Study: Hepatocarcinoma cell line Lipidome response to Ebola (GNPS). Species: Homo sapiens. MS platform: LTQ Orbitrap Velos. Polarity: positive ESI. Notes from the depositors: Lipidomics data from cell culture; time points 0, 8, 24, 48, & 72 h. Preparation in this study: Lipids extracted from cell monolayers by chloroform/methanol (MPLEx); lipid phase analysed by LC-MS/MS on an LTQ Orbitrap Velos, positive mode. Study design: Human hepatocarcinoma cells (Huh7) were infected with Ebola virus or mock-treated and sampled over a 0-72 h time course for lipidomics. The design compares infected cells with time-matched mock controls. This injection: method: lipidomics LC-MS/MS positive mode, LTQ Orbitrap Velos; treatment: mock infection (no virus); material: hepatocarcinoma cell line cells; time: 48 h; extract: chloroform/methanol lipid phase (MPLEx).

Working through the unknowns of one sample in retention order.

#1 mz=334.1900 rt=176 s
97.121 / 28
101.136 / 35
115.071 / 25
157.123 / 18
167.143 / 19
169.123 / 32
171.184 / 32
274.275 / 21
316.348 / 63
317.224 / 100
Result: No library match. No formula scored well. By mass alone: 157.123 C9H17O2+.

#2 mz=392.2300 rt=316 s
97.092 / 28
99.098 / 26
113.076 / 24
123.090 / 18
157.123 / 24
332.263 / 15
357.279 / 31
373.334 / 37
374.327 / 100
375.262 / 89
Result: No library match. No formula scored well.

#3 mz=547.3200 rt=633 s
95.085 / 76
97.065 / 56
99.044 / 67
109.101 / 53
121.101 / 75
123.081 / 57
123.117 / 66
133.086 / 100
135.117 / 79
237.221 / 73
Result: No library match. No formula scored well. By mass alone: 135.117 C10H15+, 133.086 C6H13O3+, 123.117 C9H15+, 123.081 C8H11O+, 121.101 C9H13+, 109.101 C8H13+, 99.044 C5H7O2+, 95.085 C7H11+.

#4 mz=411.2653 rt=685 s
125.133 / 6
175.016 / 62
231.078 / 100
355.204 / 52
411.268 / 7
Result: Ion formula probably C23H40O4P+. Confidence 0.66.
Peaks:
  m/z 125.133 C9H17+
  m/z 175.016 C6H8O4P+
  m/z 231.078 C10H16O4P+
  m/z 355.204 C19H32O4P+ (C4H8 lost)
  m/z 411.268 precursor
Structure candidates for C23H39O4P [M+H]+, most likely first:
  CCCCOP(=O)(OCCCC)Oc1ccc(C2CCC(CCC)CC2)cc1 (in silico) (0.16)
  something else (0.84)

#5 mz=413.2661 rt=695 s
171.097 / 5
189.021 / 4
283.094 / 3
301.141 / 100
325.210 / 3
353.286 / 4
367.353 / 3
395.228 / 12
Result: [M+Na]+ of C24H38O4; a weak lead is Dioctyl Phthalate, CCCCCCCCOC(=O)c1ccccc1C(=O)OCCCCCCCC or something close to it. Confidence 0.58.
Peaks:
  m/z 301.141 C16H22NaO4+
Structure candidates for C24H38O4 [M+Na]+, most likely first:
  Dioctyl Phthalate, CCCCCCCCOC(=O)c1ccccc1C(=O)OCCCCCCCC (0.58)
  something else (0.42)

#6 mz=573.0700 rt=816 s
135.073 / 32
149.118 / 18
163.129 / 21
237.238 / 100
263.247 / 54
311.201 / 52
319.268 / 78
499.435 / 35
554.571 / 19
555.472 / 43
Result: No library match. No formula scored well. By mass alone: 149.118 C7H17O3+.

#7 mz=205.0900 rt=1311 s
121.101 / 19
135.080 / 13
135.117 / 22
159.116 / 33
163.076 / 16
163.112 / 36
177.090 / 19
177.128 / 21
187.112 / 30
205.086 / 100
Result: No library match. No formula scored well. By mass alone: 159.116 C12H15+.

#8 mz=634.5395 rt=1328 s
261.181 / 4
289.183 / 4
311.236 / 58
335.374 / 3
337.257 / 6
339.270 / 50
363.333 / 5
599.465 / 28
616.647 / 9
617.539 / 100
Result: Ion formula probably C39H72NO5+. Confidence 0.72.
Peaks:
  m/z 311.236 C22H31O+
  m/z 339.270 C24H35O+
  m/z 617.539 C39H71NO4+•
Structure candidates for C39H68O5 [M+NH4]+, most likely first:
  CCCCCCCCCCCCCCC(=O)OC1CCC2(C)C(CCC3C2CC(O)C2(C)C(C(C)CCC(=O)O)CCC32)C1 (0.13)
  something else (0.87)

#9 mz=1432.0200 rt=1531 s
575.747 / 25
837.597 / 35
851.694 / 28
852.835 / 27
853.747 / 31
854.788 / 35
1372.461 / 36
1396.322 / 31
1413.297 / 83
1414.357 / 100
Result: Ion formula probably C77H150NaO17P2+.

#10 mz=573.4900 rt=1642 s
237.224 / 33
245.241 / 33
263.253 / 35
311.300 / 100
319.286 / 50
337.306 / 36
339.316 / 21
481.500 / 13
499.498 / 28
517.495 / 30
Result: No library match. No formula scored well.
